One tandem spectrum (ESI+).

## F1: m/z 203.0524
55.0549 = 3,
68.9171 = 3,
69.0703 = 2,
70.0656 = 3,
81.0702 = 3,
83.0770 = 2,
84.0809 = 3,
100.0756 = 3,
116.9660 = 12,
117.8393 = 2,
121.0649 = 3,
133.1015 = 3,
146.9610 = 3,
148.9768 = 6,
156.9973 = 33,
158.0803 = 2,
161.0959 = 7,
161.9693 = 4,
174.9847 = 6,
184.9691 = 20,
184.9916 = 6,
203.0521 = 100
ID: Best ion formula, uncertain: C6H12NaO6+. This ion alone may not settle the call. Observed at 149 s.

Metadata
Source: Homo sapiens
Study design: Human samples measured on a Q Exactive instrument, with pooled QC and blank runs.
Method: Q Exactive
Title: data grenoble-08-06-2020-blabla
